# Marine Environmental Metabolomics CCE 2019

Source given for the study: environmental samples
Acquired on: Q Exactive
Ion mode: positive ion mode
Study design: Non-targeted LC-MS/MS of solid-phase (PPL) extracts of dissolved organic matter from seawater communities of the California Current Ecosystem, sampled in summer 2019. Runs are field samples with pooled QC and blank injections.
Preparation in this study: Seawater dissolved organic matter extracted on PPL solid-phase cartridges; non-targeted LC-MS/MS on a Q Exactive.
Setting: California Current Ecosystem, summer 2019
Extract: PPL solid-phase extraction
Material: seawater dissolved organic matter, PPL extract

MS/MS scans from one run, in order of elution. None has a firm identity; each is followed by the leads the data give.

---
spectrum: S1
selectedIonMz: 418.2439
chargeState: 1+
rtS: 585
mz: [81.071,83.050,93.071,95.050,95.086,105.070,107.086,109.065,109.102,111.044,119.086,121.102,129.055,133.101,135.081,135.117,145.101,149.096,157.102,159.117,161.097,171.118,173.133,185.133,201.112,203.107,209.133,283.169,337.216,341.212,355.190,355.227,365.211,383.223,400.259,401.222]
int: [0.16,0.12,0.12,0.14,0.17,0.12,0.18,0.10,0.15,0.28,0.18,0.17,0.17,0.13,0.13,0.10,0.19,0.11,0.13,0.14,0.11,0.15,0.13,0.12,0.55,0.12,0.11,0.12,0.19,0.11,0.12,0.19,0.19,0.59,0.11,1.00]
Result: Composition C20H36NO8+; not identified further.
Peak assignments: 209.133 C16H17+; 203.107 C13H15O2+; 185.133 C14H17+; 173.133 C13H17+; 171.118 C13H15+; 161.097 C11H13O+; 149.096 C10H13O+; 135.117 C10H15+; 135.081 C9H11O+; 129.055 C6H9O3+; 121.102 C9H13+; 119.086 C9H11+; 111.044 C6H7O2+; 109.102 C8H13+; 109.065 C7H9O+; 107.086 C8H11+; 105.070 C8H9+; 95.086 C7H11+; 95.050 C6H7O+; 93.071 C7H9+; 83.050 C5H7O+; 81.071 C6H9+

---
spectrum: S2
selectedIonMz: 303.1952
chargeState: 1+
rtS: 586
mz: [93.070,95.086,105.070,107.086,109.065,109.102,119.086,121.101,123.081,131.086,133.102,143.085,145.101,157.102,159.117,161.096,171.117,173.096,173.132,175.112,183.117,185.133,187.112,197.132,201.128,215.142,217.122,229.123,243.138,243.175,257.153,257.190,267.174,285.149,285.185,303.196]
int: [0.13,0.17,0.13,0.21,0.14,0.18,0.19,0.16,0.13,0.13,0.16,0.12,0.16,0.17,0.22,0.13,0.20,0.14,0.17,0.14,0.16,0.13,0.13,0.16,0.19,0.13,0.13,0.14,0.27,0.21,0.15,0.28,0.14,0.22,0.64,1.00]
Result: Composition C19H27O3+; not identified further.
Peak assignments: 303.196 C19H27O3+ (precursor); 243.175 C17H23O+; 243.138 C16H19O2+; 229.123 C15H17O2+; 201.128 C14H17O+; 197.132 C15H17+; 187.112 C13H15O+; 185.133 C14H17+; 183.117 C14H15+; 175.112 C12H15O+; 173.132 C13H17+; 173.096 C12H13O+; 171.117 C13H15+; 161.096 C11H13O+; 143.085 C11H11+; 131.086 C10H11+; 123.081 C8H11O+; 121.101 C9H13+; 119.086 C9H11+; 109.102 C8H13+; 109.065 C7H9O+; 107.086 C8H11+; 105.070 C8H9+; 95.086 C7H11+; 93.070 C7H9+

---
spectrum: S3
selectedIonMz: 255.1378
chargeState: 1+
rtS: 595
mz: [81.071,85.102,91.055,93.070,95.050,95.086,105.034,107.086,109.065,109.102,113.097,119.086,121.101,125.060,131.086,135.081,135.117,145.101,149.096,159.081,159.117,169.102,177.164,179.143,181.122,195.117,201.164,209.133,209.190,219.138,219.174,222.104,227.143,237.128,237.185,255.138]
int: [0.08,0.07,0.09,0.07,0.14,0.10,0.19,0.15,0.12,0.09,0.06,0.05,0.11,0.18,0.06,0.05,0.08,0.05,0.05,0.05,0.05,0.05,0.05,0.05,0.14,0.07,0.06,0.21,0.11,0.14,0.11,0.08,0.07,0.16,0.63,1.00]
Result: Composition C17H19O2+; not identified further.
Peak assignments: 255.138 C17H19O2+ (precursor); 237.128 C17H17O+; 227.143 C16H19O+; 222.104 C16H14O+•; 209.133 C16H17+; 195.117 C15H15+; 169.102 C13H13+; 159.081 C11H11O+; 149.096 C10H13O+; 135.117 C10H15+; 135.081 C9H11O+; 131.086 C10H11+; 125.060 C7H9O2+; 121.101 C9H13+; 119.086 C9H11+; 113.097 C7H13O+; 109.102 C8H13+; 109.065 C7H9O+; 107.086 C8H11+; 105.034 C7H5O+; 95.086 C7H11+; 95.050 C6H7O+; 93.070 C7H9+; 91.055 C7H7+; 85.102 C6H13+; 81.071 C6H9+

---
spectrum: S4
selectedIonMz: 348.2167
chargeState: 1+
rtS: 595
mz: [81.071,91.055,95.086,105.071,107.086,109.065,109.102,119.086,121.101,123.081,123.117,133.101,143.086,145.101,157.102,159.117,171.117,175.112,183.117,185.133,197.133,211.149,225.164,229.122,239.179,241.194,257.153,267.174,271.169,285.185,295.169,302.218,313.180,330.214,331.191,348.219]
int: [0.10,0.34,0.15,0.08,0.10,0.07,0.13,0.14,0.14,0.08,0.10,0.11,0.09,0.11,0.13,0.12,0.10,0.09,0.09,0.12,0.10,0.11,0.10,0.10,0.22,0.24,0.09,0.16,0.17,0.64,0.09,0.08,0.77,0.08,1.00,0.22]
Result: Ion C20H30NO4+, likely [M+NH4]+ of C20H26O4; structure open.
Peak assignments: 348.219 C20H30NO4+ (precursor); 313.180 C20H25O3+; 271.169 C18H23O2+; 239.179 C18H23+; 229.122 C15H17O2+; 225.164 C17H21+; 211.149 C16H19+; 197.133 C15H17+; 185.133 C14H17+; 183.117 C14H15+; 175.112 C12H15O+; 171.117 C13H15+; 143.086 C11H11+; 123.117 C9H15+; 123.081 C8H11O+; 121.101 C9H13+; 119.086 C9H11+; 109.102 C8H13+; 109.065 C7H9O+; 107.086 C8H11+; 105.071 C8H9+; 95.086 C7H11+; 91.055 C7H7+; 81.071 C6H9+

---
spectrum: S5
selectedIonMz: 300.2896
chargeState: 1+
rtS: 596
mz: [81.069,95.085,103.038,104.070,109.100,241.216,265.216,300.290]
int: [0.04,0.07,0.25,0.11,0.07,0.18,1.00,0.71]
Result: Composition C18H38NO2+; not identified further. Much of the strong signal is not assigned to this ion.

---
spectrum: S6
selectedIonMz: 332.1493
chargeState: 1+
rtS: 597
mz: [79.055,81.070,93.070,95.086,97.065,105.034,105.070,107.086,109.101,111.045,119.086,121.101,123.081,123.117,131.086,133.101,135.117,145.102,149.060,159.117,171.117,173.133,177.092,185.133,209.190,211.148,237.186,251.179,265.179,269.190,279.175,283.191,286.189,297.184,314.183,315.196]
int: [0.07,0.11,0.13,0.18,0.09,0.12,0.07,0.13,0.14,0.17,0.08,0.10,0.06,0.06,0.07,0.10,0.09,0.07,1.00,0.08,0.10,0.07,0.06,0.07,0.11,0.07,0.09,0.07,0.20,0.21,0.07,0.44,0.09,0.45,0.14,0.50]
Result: Ion formula probably C18H22NO5+.
Peak assignments: 211.148 C16H19+; 185.133 C14H17+; 177.092 C11H13O2+; 173.133 C13H17+; 171.117 C13H15+; 149.060 C9H9O2+; 135.117 C10H15+; 131.086 C10H11+; 123.117 C9H15+; 123.081 C8H11O+; 121.101 C9H13+; 119.086 C9H11+; 111.045 C6H7O2+; 109.101 C8H13+; 107.086 C8H11+; 105.070 C8H9+; 105.034 C7H5O+; 97.065 C6H9O+; 95.086 C7H11+; 93.070 C7H9+; 81.070 C6H9+; 79.055 C6H7+

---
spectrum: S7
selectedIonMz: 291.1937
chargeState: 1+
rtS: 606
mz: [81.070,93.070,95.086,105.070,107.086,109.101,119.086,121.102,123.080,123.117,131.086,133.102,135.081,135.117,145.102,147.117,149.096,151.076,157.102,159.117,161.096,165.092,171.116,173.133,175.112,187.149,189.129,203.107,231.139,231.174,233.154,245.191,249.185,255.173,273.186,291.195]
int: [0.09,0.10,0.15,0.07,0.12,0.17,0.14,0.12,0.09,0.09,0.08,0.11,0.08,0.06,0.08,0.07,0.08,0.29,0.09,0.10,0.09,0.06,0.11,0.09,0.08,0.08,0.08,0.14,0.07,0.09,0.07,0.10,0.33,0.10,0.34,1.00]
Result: Neutral losses: 2 H2O to 255.173, C2H2O to 249.185, C2H4O2 to 231.174. By mass alone: 147.117 C11H15+, 135.117 C10H15+, 123.117 C9H15+, 123.080 C8H11O+, 121.102 C9H13+, 109.101 C8H13+, 107.086 C8H11+, 95.086 C7H11+, 93.070 C7H9+, 81.070 C6H9+.

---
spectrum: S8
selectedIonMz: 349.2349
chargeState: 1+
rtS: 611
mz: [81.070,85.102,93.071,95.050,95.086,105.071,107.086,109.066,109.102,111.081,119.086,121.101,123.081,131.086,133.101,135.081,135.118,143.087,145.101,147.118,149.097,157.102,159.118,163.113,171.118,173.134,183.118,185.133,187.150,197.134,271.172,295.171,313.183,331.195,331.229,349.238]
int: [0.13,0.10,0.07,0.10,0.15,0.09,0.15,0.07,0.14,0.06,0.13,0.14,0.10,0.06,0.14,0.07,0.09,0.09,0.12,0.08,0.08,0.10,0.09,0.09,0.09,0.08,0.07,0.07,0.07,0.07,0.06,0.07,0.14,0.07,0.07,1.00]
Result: Ion C19H34NaO4+, likely [M+Na]+ of C19H34O4; structure open. This ion alone may not settle the call.
Peak assignments: 349.238 C19H34NaO4+ (precursor); 187.150 C14H19+; 185.133 C14H17+; 183.118 C14H15+; 173.134 C13H17+; 171.118 C13H15+; 163.113 C11H15O+; 149.097 C10H13O+; 147.118 C11H15+; 143.087 C11H11+; 135.118 C10H15+; 135.081 C9H11O+; 131.086 C10H11+; 123.081 C8H11O+; 121.101 C9H13+; 119.086 C9H11+; 111.081 C7H11O+; 109.102 C8H13+; 109.066 C7H9O+; 107.086 C8H11+; 105.071 C8H9+; 95.086 C7H11+; 95.050 C6H7O+; 93.071 C7H9+; 85.102 C6H13+; 81.070 C6H9+

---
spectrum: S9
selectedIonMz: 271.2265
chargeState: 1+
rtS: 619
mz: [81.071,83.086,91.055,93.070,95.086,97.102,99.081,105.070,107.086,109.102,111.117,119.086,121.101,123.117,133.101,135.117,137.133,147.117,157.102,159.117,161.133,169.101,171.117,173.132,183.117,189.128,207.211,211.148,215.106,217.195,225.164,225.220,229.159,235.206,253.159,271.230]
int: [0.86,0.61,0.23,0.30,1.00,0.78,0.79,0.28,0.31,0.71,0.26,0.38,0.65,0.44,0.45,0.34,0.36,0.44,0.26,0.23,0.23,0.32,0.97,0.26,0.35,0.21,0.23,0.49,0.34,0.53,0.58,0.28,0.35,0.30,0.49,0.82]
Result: Ion C16H31O3+, likely [M+H]+ of C16H30O3; structure open.
Peak assignments: 271.230 C16H31O3+ (precursor); 235.206 C16H27O+; 217.195 C16H25+; 207.211 C15H27+; 173.132 C13H17+; 147.117 C11H15+; 137.133 C10H17+; 135.117 C10H15+; 123.117 C9H15+; 121.101 C9H13+; 119.086 C9H11+; 111.117 C8H15+; 109.102 C8H13+; 107.086 C8H11+; 105.070 C8H9+; 99.081 C6H11O+; 97.102 C7H13+; 95.086 C7H11+; 93.070 C7H9+; 91.055 C7H7+; 83.086 C6H11+; 81.071 C6H9+

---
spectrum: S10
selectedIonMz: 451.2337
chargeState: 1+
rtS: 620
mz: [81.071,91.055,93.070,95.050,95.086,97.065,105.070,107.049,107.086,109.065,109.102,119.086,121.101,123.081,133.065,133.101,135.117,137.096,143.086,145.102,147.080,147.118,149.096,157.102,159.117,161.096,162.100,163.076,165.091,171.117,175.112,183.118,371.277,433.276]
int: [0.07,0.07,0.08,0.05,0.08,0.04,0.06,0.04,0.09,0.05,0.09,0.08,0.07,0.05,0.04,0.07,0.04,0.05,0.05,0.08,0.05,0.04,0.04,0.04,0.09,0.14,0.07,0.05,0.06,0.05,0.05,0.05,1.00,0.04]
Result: Ion formula probably C24H35O8+. This ion alone may not settle the call. Much of the strong signal is not assigned to this ion.

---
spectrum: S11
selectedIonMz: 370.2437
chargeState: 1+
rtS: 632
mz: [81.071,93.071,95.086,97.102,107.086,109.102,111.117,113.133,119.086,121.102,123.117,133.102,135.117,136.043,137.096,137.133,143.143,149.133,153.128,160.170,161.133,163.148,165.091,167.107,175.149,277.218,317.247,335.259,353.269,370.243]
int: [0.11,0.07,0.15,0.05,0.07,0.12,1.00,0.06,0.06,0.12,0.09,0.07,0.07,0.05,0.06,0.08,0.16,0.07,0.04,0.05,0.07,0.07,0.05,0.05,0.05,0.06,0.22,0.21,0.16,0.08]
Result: Ion formula probably C16H36NO8+. This ion alone may not settle the call.
Peak assignments: 370.243 C16H36NO8+ (precursor); 175.149 C13H19+; 167.107 C10H15O2+; 165.091 C10H13O2+; 163.148 C12H19+; 161.133 C12H17+; 160.170 C9H22NO+; 153.128 C10H17O+; 149.133 C11H17+; 143.143 C9H19O+; 137.133 C10H17+; 137.096 C9H13O+; 135.117 C10H15+; 123.117 C9H15+; 121.102 C9H13+; 119.086 C9H11+; 113.133 C8H17+; 111.117 C8H15+; 109.102 C8H13+; 107.086 C8H11+; 97.102 C7H13+; 95.086 C7H11+; 93.071 C7H9+; 81.071 C6H9+

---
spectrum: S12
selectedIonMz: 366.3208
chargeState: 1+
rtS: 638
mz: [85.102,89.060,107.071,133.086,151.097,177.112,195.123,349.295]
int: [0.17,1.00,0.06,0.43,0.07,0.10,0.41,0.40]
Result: [M+NH4]+ of C19H40O5; a weak lead is 2-[2-[2-(2-undecoxyethoxy)ethoxy]ethoxy]ethanol, CCCCCCCCCCCOCCOCCOCCOCCO or something close to it. Likely class: Organooxygen compounds.
Structure candidates for C19H40O5 [M+NH4]+, most likely first: 0.27 2-[2-[2-(2-undecoxyethoxy)ethoxy]ethoxy]ethanol, CCCCCCCCCCCOCCOCCOCCOCCO; 0.73 not listed
Peak assignments: 195.123 C8H19O5+; 151.097 C6H15O4+; 107.071 C4H11O3+; 85.102 C6H13+

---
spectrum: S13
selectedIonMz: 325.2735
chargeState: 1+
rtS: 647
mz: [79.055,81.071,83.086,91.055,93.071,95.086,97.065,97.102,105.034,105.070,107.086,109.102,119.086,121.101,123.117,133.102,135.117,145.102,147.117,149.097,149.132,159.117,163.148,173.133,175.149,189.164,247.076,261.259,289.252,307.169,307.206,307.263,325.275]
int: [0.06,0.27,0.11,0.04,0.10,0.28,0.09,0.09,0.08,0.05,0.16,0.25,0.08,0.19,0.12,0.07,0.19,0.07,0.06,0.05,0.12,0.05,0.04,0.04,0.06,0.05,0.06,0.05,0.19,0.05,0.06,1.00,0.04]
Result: Composition C20H37O3+; not identified further.
Peak assignments: 325.275 C20H37O3+ (precursor); 261.259 C19H33+; 175.149 C13H19+; 173.133 C13H17+; 163.148 C12H19+; 149.132 C11H17+; 149.097 C10H13O+; 147.117 C11H15+; 135.117 C10H15+; 123.117 C9H15+; 121.101 C9H13+; 119.086 C9H11+; 109.102 C8H13+; 107.086 C8H11+; 105.070 C8H9+; 105.034 C7H5O+; 97.102 C7H13+; 97.065 C6H9O+; 95.086 C7H11+; 93.071 C7H9+; 91.055 C7H7+; 83.086 C6H11+; 81.071 C6H9+; 79.055 C6H7+

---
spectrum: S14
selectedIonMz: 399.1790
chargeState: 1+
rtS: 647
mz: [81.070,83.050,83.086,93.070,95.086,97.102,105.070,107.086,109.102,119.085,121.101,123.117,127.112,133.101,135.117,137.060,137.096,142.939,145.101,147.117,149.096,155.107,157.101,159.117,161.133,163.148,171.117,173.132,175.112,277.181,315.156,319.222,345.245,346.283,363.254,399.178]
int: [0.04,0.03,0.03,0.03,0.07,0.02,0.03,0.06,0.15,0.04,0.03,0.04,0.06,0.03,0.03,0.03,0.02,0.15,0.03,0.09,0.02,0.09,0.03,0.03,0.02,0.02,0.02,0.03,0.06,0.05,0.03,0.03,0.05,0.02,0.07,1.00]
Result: By mass alone: 161.133 C12H17+, 155.107 C9H15O2+, 137.096 C9H13O+, 127.112 C8H15O+, 123.117 C9H15+, 121.101 C9H13+, 109.102 C8H13+, 107.086 C8H11+, 105.070 C8H9+, 97.102 C7H13+, 95.086 C7H11+, 93.070 C7H9+, 83.086 C6H11+, 83.050 C5H7O+, 81.070 C6H9+.

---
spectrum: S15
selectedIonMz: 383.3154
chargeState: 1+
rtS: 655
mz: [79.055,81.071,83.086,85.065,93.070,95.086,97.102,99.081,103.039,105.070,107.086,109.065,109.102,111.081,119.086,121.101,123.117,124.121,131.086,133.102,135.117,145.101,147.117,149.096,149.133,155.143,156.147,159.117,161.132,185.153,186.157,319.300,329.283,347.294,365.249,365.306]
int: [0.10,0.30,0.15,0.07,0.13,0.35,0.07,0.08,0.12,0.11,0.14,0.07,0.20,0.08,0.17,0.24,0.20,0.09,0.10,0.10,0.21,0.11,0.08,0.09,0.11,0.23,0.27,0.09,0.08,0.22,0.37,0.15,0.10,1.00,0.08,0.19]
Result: Composition C23H43O4+; not identified further.
Peak assignments: 365.306 C23H41O3+; 319.300 C22H39O+; 161.132 C12H17+; 155.143 C10H19O+; 149.133 C11H17+; 149.096 C10H13O+; 147.117 C11H15+; 135.117 C10H15+; 131.086 C10H11+; 123.117 C9H15+; 121.101 C9H13+; 119.086 C9H11+; 111.081 C7H11O+; 109.102 C8H13+; 109.065 C7H9O+; 107.086 C8H11+; 105.070 C8H9+; 103.039 C4H7O3+; 99.081 C6H11O+; 97.102 C7H13+; 95.086 C7H11+; 93.070 C7H9+; 85.065 C5H9O+; 83.086 C6H11+; 81.071 C6H9+; 79.055 C6H7+

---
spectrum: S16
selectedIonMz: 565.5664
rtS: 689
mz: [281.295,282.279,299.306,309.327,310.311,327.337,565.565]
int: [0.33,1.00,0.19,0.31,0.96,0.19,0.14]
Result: Composition C36H73N2O2+; not identified further.
